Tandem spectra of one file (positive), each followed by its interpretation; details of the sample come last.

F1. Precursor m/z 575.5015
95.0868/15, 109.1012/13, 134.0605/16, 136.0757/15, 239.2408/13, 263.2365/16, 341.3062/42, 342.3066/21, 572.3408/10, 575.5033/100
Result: Ion formula probably C37H67O4+. A better scan would help confirm this. Observed at 8.3 min.

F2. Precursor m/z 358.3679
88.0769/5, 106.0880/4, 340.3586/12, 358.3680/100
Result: Ion formula C22H48NO2+; adduct and structure open. A better scan would help confirm this. Confidence 0.98. Observed at 7.9 min.
Assigned peaks: 340.3586 C22H46NO+ (loss of H2O); 358.3680 precursor

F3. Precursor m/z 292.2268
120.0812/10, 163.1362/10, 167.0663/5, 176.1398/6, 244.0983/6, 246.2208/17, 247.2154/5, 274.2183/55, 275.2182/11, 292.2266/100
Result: Losses from the precursor: CH2O2 to 246.2208. By mass alone: 120.0812 C8H10N+. Possible markers: 120.0812 (phenylalanine immonium). No confident formula. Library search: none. Observed at 4.8 min.

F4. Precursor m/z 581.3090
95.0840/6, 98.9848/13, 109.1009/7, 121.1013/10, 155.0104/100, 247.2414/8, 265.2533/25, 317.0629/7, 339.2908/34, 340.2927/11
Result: Tentatively the lipid LPI 18:1 (C27H51O12P, [M+H-H2O]+). Confidence 0.53. Observed at 6.9 min.
Assigned peaks: 98.9848 H4O4P+; 109.1009 C8H13+; 121.1013 C9H13+; 155.0104 C3H8O5P+; 247.2414 C18H31+; 265.2533 C18H33O+; 317.0629 C9H18O10P+; 339.2908 C21H39O3+

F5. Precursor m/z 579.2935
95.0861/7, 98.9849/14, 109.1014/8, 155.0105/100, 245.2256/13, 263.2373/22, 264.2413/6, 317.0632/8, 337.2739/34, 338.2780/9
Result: Ion formula probably C27H48O11P+. Confidence 0.80. Observed at 6.5 min.
Assigned peaks: 95.0861 C7H11+; 98.9849 H4O4P+; 109.1014 C8H13+; 155.0105 C3H8O5P+; 245.2256 C18H29+; 263.2373 C18H31O+; 317.0632 C9H18O10P+; 337.2739 C21H37O3+

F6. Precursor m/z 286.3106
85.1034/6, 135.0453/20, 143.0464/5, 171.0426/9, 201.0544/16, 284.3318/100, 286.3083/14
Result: Ion formula probably C18H40NO+. This spectrum alone may not be enough to confirm it. Some main peaks are unassigned, so the spectrum may be mixed. Observed at 8.2 min.

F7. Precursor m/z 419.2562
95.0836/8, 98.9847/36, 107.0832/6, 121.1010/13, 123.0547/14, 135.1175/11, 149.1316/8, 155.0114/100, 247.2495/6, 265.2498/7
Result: Ion formula probably C21H40O6P+. A better scan would help confirm this. Confidence 0.74. Observed at 7.6 min.
Assigned peaks: 98.9847 H4O4P+; 121.1010 C9H13+; 135.1175 C10H15+; 155.0114 C3H8O5P+

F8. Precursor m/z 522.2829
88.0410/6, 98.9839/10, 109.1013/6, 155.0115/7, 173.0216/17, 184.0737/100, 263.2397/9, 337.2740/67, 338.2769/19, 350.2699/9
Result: Tentatively the lipid LPS 18:2 (C24H44NO9P, [M+H]+). Confidence 0.66. Observed at 6.7 min.
Assigned peaks: 98.9839 H4O4P+; 109.1013 C8H13+; 155.0115 C3H8O5P+; 173.0216 C3H10O6P+; 184.0737 C5H15NO4P+; 337.2740 C21H37O3+ (loss of C3H8NO6P); 350.2699 C21H36NO3+ (loss of C3H9O6P)

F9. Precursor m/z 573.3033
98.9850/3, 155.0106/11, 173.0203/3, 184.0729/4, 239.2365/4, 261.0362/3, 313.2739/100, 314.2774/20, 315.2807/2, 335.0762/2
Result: Likely the lipid LPI 16:0 (C25H49O12P, [M+H]+). Confidence 0.90. Observed at 6.7 min.
Assigned peaks: 155.0106 C3H8O5P+; 239.2365 C16H31O+; 313.2739 C19H37O3+

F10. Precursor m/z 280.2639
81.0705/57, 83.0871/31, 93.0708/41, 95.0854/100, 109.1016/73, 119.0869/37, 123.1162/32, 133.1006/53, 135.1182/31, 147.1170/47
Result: Tentatively the lipid FA 18:2 amide (C18H33NO, [M+H]+). Confidence 0.65. Observed at 8.0 min.
Assigned peaks: 81.0705 C6H9+ (loss of C12H25NO); 93.0708 C7H9+ (loss of C11H25NO); 95.0854 C7H11+ (loss of C11H23NO); 109.1016 C8H13+ (loss of C10H21NO); 123.1162 C9H15+ (loss of C9H19NO); 133.1006 C10H13+ (loss of C8H21NO); 147.1170 C11H15+ (loss of C7H19NO)

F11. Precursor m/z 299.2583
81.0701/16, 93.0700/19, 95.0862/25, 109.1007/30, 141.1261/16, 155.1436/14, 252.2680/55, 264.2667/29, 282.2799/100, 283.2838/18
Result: Ion formula probably C18H35O3+. This ion alone may not settle the call. Some main peaks are unassigned, so the spectrum may be mixed. Observed at 6.7 min.

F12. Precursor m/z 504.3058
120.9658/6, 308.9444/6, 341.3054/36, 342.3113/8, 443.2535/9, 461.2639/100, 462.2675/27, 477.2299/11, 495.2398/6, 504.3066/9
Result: Tentatively the lipid LPE 18:0 (C23H48NO7P, [M+Na]+). A better scan would help confirm this. Confidence 0.57. Observed at 7.6 min.
Assigned peaks: 341.3054 C21H41O3+ (loss of C2H7NNaO4P); 443.2535 C21H41NaO6P+ (loss of C2H7NO); 461.2639 C21H43NaO7P+ (loss of C2H5N); 504.3066 precursor

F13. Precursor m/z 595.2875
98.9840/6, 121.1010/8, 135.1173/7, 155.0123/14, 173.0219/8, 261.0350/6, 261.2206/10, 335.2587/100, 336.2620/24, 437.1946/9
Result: Likely the lipid LPI 18:3 (C27H47O12P, [M+H]+). Confidence 0.77. Observed at 6.3 min.
Assigned peaks: 98.9840 H4O4P+; 121.1010 C9H13+; 135.1173 C10H15+; 173.0219 C3H10O6P+; 261.2206 C18H29O+; 335.2587 C21H35O3+; 437.1946 C19H34O9P+ (loss of C8H14O3)

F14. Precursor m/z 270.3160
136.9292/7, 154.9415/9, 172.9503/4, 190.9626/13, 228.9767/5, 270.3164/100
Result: Ion formula probably C18H40N+. Observed at 7.6 min.

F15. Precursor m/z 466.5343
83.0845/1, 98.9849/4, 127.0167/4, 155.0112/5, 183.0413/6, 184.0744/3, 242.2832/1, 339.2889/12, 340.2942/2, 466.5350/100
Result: No confident formula. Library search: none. Observed at 8.1 min.

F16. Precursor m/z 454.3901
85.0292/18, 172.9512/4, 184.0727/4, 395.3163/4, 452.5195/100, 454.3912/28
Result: Ion formula C27H52NO4+; adduct and structure open. A better scan would help confirm this. Some main peaks are unassigned, so the spectrum may be mixed. Observed at 8.3 min.

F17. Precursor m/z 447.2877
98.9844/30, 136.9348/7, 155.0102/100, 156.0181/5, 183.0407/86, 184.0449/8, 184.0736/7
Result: Tentatively the lipid LPA 20:1 (C23H45O7P, [M+H-H2O]+). This ion alone may not settle the call. Confidence 0.54. Observed at 8.0 min.
Assigned peaks: 98.9844 H4O4P+; 155.0102 C3H8O5P+

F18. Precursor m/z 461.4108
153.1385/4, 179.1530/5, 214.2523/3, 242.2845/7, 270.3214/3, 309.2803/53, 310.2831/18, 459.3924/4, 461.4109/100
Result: Ion formula probably C29H53N2O2+. Confidence 0.67. Observed at 8.7 min.
Assigned peaks: 153.1385 C9H17N2+; 214.2523 C14H32N+; 242.2845 C16H36N+; 309.2803 C20H37O2+ (loss of C9H16N2); 461.4109 precursor

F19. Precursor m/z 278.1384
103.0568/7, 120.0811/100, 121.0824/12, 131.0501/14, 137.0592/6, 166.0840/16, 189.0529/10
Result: By mass alone: 120.0811 C8H10N+. Possible markers: 120.0811 (phenylalanine immonium). Tentative formulas, best first: C15H20NO4+ 0.47. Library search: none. Observed at 5.6 min.

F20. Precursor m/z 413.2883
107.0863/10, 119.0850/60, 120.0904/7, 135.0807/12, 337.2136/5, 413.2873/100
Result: By mass alone: 135.0807 C9H11O+, 119.0850 C9H11+. No confident formula. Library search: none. Observed at 6.4 min.

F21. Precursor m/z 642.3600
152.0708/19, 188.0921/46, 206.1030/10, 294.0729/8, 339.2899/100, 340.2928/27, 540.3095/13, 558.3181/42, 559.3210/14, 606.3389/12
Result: Losses from the precursor: 2 H2O to 606.3389. By mass alone: 152.0708 C8H10NO2+. No confident formula. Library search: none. Observed at 7.0 min.

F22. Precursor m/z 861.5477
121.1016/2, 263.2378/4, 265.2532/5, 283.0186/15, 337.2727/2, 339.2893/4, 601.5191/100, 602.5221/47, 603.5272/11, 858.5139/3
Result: Ion C45H82O13P+, likely [M+H]+ of C45H81O13P; structure open. Confidence 0.84. Observed at 8.1 min.
Assigned peaks: 263.2378 C18H31O+; 265.2532 C18H33O+; 601.5191 C39H69O4+

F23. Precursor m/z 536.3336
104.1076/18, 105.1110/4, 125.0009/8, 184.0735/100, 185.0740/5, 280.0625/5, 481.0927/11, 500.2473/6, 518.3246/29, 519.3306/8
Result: Likely the lipid PC 18:1 (C26H50NO8P, [M+H]+). Confidence 0.80. Observed at 5.8 min.
Assigned peaks: 104.1076 C5H14NO+; 125.0009 C2H6O4P+; 184.0735 C5H15NO4P+; 518.3246 C26H49NO7P+ (loss of H2O)

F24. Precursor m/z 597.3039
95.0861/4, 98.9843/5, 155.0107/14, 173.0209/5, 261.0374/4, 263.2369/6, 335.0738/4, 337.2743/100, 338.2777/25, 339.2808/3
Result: Tentatively the lipid LPI 18:2 (C27H49O12P, [M+H]+). Confidence 0.67. Observed at 6.5 min.
Assigned peaks: 98.9843 H4O4P+; 155.0107 C3H8O5P+; 173.0209 C3H10O6P+; 261.0374 C6H14O9P+; 263.2369 C18H31O+; 337.2743 C21H37O3+

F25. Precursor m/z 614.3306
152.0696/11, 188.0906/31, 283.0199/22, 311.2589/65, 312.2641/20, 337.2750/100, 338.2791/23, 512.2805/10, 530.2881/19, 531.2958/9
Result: Tentatively the lipid LPI 18:2 (C27H49O12P, [M+NH4]+). Confidence 0.61. Observed at 6.4 min.
Assigned peaks: 311.2589 C19H35O3+; 337.2750 C21H37O3+; 530.2881 C26H45NO8P+ (loss of CH8O4)

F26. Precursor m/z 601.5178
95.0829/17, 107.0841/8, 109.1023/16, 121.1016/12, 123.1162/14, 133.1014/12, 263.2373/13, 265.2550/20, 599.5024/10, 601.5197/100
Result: Ion formula C39H69O4+; adduct and structure open. Confidence 0.96. Observed at 8.5 min.
Assigned peaks: 109.1023 C8H13+; 121.1016 C9H13+; 123.1162 C9H15+; 133.1014 C10H13+; 263.2373 C18H31O+; 601.5197 precursor

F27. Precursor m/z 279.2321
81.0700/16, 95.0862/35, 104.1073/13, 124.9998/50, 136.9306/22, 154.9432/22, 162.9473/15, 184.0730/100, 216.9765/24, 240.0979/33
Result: By mass alone: 95.0862 C7H11+, 81.0700 C6H9+. No confident formula. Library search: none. Observed at 7.1 min.

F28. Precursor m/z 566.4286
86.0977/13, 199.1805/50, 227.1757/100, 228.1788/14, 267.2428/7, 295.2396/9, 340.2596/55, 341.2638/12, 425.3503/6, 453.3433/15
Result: [M+H]+ of C30H55N5O5; a weak lead is Viscumamide, CCC(C)C1NC(=O)C(CC(C)C)NC(=O)C(C(C)CC)NC(=O)C(CC(C)C)NC(=O)C(CC(C)C)NC1=O or something close to it. Confidence 0.52. Observed at 7.2 min.
Chance of each structure for C30H55N5O5 [M+H]+: 19% CC(C)CC1NC(=O)C(CC(C)C)NC(=O)C(CC(C)C)NC(=O)C(CC(C)C)NC(=O)C(CC(C)C)NC1=O; 13% Viscumamide, CCC(C)C1NC(=O)C(CC(C)C)NC(=O)C(C(C)CC)NC(=O)C(CC(C)C)NC(=O)C(CC(C)C)NC1=O; 7% Clavatustide C, CCC(C)C1NC(=O)C(CC(C)C)NC(=O)C(CC(C)C)NC(=O)C(CC(C)C)NC(=O)C(C(C)CC)NC1=O; 7% Cyclo-(L-Ile-Leu-Leu-Leu-Leu), CCC(C)C1NC(=O)C(CC(C)C)NC(=O)C(CC(C)C)NC(=O)C(CC(C)C)NC(=O)C(CC(C)C)NC1=O; 54% something else
Assigned peaks: 199.1805 C11H23N2O+; 227.1757 C12H23N2O2+; 267.2428 C16H31N2O+; 295.2396 C17H31N2O2+; 340.2596 C18H34N3O3+; 453.3433 C24H45N4O4+ (loss of C6H11NO)

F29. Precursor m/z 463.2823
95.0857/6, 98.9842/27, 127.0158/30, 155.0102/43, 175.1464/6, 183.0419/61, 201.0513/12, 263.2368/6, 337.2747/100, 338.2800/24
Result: [M+H]+ of C23H43O7P; a weak lead is CCCCCC=CCC=CCCCCCCCC(=O)OCC(O)COP(=O)(O)OCC or something close to it. Confidence 0.52. Observed at 7.5 min.
Chance of each structure for C23H43O7P [M+H]+: 41% CCCCCC=CCC=CCCCCCCCC(=O)OCC(O)COP(=O)(O)OCC; 5% CCCCCC=CCC=CCCCCCCCC(=O)OC(CO)COP(=O)(O)OCC (in silico); 54% something else
Assigned peaks: 95.0857 C7H11+; 98.9842 H4O4P+; 127.0158 C2H8O4P+; 155.0102 C3H8O5P+; 183.0419 C5H12O5P+; 263.2368 C18H31O+; 337.2747 C21H37O3+ (loss of C2H7O4P)

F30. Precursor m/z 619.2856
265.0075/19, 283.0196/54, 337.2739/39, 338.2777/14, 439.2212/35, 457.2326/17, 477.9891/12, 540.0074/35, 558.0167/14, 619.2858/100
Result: Likely the lipid LPI 18:2 (C27H49O12P, [M+Na]+). Confidence 0.71. Observed at 6.6 min.
Assigned peaks: 283.0196 C6H13NaO9P+; 337.2739 C21H37O3+; 439.2212 C21H37NaO6P+ (loss of C6H12O6); 457.2326 C21H39NaO7P+ (loss of C6H10O5); 619.2858 precursor

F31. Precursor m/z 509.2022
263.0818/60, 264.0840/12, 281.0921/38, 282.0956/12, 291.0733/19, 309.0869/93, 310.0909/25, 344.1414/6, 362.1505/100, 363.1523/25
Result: Ion C26H29N4O7+, likely [M+H]+ of C26H28N4O7; structure open. Confidence 0.82. Observed at 5.2 min.
Chance of each structure for C26H28N4O7 [M+H]+: 11% CC(C)C(NC(=O)CN1C(=O)c2ccccc2N2C(=O)c3ccccc3C12)C(=O)NC(C(=O)O)C(C)O (in silico); 3% CC(C)C(NC(=O)c1cc2c([nH]c3ccccc32)c(-c2ccc(CO)o2)n1)C(=O)NC(C(=O)O)C(C)O (in silico); 86% something else
Assigned peaks: 263.0818 C16H11N2O2+; 281.0921 C16H13N2O3+; 291.0733 C12H11N4O5+; 309.0869 C17H13N2O4+; 362.1505 C21H20N3O3+ (loss of C5H9NO4)

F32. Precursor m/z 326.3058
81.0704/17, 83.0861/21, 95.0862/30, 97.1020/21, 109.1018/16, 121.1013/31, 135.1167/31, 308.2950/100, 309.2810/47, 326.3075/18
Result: Tentatively the lipid NAE 18:1 (C20H39NO2, [M+H]+). Confidence 0.52. Observed at 8.2 min.
Assigned peaks: 81.0704 C6H9+; 83.0861 C6H11+; 95.0862 C7H11+; 97.1020 C7H13+; 109.1018 C8H13+; 121.1013 C9H13+; 135.1167 C10H15+ (loss of C10H25NO2); 308.2950 C20H38NO+ (loss of H2O); 326.3075 precursor

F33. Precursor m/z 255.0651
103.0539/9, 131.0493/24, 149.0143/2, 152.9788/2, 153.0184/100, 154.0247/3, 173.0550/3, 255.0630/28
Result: [M+H]+ of C15H10O4; best candidate, uncertain: Chrysin, O=c1cc(-c2ccccc2)oc2cc(O)cc(O)c12. Confidence 0.53. Observed at 5.7 min.
Chance of each structure for C15H10O4 [M+H]+: 53% Chrysin, O=c1cc(-c2ccccc2)oc2cc(O)cc(O)c12; 4% 2-benzylidene-6-methylfuro[3,2-c]pyran-3,4-dione, Cc1cc2c(c(=O)o1)C(=O)C(=Cc1ccccc1)O2; 43% something else
Assigned peaks: 103.0539 C8H7+ (loss of C7H4O4); 131.0493 C9H7O+ (loss of C6H4O3); 153.0184 C7H5O4+ (loss of C8H6); 255.0630 precursor

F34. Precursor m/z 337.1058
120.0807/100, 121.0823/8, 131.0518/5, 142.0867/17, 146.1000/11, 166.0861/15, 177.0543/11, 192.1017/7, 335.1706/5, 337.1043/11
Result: By mass alone: 142.0867 C7H12NO2+, 120.0807 C8H10N+. Possible markers: 120.0807 (phenylalanine immonium). Tentative formulas, best first: C12H21N2O7S+ 0.20. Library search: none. Observed at 4.7 min.

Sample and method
Source given for the study: food metagenome
Acquired on: maXis
Preparation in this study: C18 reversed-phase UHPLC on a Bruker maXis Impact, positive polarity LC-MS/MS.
Method: maXis Impact C18 RP-UHPLC positive mode
Rerun: yes
Material: chocolate cake
Setting: food
Study: GFOP CMI workshop test data
